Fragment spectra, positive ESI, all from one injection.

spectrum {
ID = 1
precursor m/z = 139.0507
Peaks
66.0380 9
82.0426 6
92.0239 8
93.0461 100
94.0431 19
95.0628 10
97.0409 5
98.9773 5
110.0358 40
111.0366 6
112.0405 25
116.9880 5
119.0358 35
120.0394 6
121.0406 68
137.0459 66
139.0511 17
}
Ion C6H7N2O2+, likely [M+H]+ of C6H6N2O2; structure open. This scan alone may not settle the call. RT = 0.4 min.
Candidates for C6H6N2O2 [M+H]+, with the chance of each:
- 13% Urocanic acid, O=C(O)C=Cc1cnc[nH]1
- 6% Nicoxamat, O=C(NO)c1cccnc1
- 6% 2-aminonicotinic acid, Nc1ncccc1C(=O)O
- 3% 1H-1,4-diazepine-2-carboxylic acid, O=C(O)C1=CN=CC=CN1
- 72% none of these
Assigned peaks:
- 121.0406 = C6H5N2O+ (H2O lost)
- 112.0405 = C5H6NO2+ (HCN lost)
- 97.0409 = C4H5N2O+ (C2H2O lost)
- 93.0461 = C5H5N2+ (CH2O2 lost)

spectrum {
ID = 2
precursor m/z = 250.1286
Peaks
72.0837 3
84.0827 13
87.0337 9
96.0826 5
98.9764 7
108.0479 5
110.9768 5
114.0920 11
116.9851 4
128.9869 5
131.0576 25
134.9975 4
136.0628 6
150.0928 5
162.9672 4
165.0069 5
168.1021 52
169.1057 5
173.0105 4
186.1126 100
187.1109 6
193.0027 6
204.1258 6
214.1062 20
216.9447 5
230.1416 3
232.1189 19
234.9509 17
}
Ion C10H20NO6+, likely [M+H]+ of C10H19NO6; structure open. This scan alone may not settle the call. RT = 0.5 min.
Candidates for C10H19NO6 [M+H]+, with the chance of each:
- 5% O=C(O)CCCCNCC(=O)C(O)C(O)CO (in silico)
- 5% O=C(O)CCCCNCC1(O)OCC(O)C1O
- 90% none of these
Assigned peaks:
- 232.1189 = C10H18NO5+ (H2O lost)
- 186.1126 = C9H16NO3+ (CH2O2 + H2O lost)
- 168.1021 = C9H14NO2+ (CH6O4 lost)
- 150.0928 = C9H12NO+
- 114.0920 = C6H12NO+

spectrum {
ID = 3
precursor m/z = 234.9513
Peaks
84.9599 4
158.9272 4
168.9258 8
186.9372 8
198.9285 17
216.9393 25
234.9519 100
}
Reads as inorganic or metal-containing ion. RT = 0.9 min

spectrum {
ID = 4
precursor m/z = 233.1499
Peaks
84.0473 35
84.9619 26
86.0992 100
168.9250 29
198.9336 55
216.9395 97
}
Ion formula C10H21N2O4+; adduct and structure open. This scan alone may not settle the call. Much of the strong signal is not assigned to this ion. RT = 0.7 min

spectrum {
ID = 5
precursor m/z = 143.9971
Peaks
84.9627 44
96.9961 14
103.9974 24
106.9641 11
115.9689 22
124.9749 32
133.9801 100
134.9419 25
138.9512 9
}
Reads as inorganic or metal-containing ion. RT = 1.6 min

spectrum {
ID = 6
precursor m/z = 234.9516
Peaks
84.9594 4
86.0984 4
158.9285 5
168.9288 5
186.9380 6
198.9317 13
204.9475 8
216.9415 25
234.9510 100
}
Reads as inorganic or metal-containing ion. RT = 1.7 min

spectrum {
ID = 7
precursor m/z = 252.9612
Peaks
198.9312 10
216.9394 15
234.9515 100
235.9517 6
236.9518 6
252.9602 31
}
Reads as inorganic or metal-containing ion. RT = 0.2 min

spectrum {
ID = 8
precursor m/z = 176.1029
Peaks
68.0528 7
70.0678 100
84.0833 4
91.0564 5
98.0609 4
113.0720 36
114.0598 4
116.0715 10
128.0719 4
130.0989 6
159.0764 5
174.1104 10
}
Best ion formula, uncertain: C6H14N3O3+. This spectrum alone may not be enough to confirm it. Much of the strong signal is not assigned to this ion. RT = 0.3 min

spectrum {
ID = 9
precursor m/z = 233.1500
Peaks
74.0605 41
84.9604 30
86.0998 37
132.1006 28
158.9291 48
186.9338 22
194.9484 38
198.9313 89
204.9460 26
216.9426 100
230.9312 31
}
Best ion formula, uncertain: C10H21N2O4+. Much of the strong signal is not assigned to this ion. RT = 1.5 min

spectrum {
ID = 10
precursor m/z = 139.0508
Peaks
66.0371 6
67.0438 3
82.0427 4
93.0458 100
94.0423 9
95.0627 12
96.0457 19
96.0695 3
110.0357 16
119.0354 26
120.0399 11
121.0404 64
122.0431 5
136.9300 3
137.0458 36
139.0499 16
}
Likely Urocanic acid, O=C(O)C=Cc1cnc[nH]1 (C6H6N2O2, [M+H]+). RT = 0.3 min.
Candidates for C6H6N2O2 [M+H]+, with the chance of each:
- 83% Urocanic acid, O=C(O)C=Cc1cnc[nH]1
- 6% 2-(1H-pyrimidin-6-ylidene)acetic acid, O=C(O)C=C1C=CN=CN1
- 11% none of these
Assigned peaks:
- 121.0404 = C6H5N2O+ (H2O lost)
- 96.0457 = C5H6NO+ (HNCO lost)
- 93.0458 = C5H5N2+ (CH2O2 lost)

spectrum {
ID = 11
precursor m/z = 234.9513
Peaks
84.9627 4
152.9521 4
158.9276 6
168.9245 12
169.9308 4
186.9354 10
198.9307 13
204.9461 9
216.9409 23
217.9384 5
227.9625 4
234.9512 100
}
Reads as inorganic or metal-containing ion. RT = 0.1 min

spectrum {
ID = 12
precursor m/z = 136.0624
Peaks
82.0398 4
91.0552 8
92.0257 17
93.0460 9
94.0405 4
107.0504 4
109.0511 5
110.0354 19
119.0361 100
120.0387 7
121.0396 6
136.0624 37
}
Precursor loses NH3 to 119.0361. Small ions: 119.0361 C5H3N4+. Formula: undetermined. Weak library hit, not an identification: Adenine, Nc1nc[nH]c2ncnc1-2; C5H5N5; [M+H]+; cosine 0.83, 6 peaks. RT = 0.4 min

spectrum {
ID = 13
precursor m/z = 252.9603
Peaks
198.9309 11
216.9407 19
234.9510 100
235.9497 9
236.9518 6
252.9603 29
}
Reads as inorganic or metal-containing ion. RT = 0.1 min

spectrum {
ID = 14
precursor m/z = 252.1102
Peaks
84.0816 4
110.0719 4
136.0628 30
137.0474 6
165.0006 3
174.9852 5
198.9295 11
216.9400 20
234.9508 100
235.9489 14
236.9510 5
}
Best ion formula, uncertain: C10H14N5O3+. Much of the strong signal is not assigned to this ion. RT = 0.8 min

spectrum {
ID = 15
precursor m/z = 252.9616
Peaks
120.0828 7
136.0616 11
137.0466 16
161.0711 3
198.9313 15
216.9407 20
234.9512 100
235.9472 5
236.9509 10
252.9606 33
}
Reads as inorganic or metal-containing ion. RT = 1.2 min

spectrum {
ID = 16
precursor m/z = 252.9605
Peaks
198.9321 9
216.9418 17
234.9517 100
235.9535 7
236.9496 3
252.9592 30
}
Reads as inorganic or metal-containing ion. RT = 1.8 min

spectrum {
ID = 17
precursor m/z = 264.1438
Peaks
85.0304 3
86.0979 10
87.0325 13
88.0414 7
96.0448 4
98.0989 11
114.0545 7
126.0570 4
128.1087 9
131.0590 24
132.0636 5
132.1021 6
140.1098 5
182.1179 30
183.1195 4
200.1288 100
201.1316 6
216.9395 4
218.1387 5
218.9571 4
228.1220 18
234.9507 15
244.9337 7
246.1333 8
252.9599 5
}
Ion C11H22NO6+, likely [M+H]+ of C11H21NO6; structure open. This scan alone may not settle the call. RT = 0.7 min.
Assigned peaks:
- 218.1387 = C10H20NO4+ (CH2O2 lost)
- 200.1288 = C10H18NO3+ (CH2O2 + H2O lost)
- 182.1179 = C10H16NO2+ (CH6O4 lost)
- 132.1021 = C6H14NO2+
- 114.0545 = C5H8NO2+
- 96.0448 = C5H6NO+

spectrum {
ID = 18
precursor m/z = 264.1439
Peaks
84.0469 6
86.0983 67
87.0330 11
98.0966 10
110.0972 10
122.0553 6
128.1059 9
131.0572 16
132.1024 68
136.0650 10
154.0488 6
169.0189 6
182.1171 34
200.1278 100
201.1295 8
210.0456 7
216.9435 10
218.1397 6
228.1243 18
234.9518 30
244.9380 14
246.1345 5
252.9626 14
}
Ion formula C11H22NO6+; adduct and structure open. This scan alone may not settle the call. RT = 0.6 min

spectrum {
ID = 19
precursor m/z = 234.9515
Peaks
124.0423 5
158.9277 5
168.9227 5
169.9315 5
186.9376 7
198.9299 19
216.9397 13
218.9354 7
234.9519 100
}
Reads as inorganic or metal-containing ion. RT = 1.4 min

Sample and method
Species: Mus musculus
Instrument: maXis
Study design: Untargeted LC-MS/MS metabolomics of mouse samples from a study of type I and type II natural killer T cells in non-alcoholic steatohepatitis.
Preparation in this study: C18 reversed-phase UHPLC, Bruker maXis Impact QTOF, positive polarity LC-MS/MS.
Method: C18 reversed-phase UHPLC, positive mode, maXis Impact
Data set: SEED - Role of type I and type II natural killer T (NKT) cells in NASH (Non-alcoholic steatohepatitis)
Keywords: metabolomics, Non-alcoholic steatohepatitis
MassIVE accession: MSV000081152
